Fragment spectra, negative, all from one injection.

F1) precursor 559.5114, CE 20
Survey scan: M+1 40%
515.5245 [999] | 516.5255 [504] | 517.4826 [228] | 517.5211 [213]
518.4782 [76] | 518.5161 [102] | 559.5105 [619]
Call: Likely inorganic or metal-containing ion. Confidence 0.80. Elutes at 415 s.

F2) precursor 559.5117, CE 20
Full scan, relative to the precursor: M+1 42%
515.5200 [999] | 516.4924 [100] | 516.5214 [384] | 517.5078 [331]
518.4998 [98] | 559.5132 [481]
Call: Tentative composition C37H67O3-. Confidence 0.69. Elutes at 414 s.
Peak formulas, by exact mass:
- 515.5200 C36H67O-
- 516.4924 C35H64O2-•
- 559.5132 C37H67O3- precursor

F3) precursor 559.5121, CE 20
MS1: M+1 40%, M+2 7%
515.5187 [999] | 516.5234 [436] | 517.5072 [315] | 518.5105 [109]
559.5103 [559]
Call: Tentative composition C37H67O3-. Confidence 0.69. Elutes at 414 s.
Peak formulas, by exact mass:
- 515.5187 C36H67O-
- 559.5103 C37H67O3- precursor

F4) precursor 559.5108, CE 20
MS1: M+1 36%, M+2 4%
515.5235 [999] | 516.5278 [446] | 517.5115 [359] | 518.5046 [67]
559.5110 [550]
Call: Likely inorganic or metal-containing ion. This scan alone may not settle the call. Confidence 0.78. Elutes at 415 s.

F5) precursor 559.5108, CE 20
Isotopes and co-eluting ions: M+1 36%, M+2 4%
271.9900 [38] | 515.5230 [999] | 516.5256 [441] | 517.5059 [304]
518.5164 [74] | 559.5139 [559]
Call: Likely inorganic or metal-containing ion. This scan alone may not settle the call. Confidence 0.78. Elutes at 415 s.

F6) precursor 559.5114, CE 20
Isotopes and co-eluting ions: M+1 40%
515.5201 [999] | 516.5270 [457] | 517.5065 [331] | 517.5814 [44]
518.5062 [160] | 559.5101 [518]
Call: Tentative composition C37H67O3-. Confidence 0.69. Elutes at 416 s.
Peak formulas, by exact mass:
- 515.5201 C36H67O-
- 559.5101 C37H67O3- precursor

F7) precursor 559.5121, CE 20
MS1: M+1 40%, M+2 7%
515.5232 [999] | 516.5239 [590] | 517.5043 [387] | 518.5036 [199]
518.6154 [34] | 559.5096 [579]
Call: Likely inorganic or metal-containing ion. This scan alone may not settle the call. Confidence 0.78. Elutes at 414 s.

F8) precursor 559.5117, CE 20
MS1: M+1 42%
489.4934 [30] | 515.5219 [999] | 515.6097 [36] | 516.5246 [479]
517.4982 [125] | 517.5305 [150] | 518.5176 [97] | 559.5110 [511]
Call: Tentative composition C37H67O3-. Confidence 0.69. Elutes at 414 s.
Peak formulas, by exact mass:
- 515.5219 C36H67O-
- 517.4982 C35H65O2-
- 559.5110 C37H67O3- precursor

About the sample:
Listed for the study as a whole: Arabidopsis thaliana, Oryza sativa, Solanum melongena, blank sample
Mass spectrometer: Waters XEVO-G2QTOF
Study: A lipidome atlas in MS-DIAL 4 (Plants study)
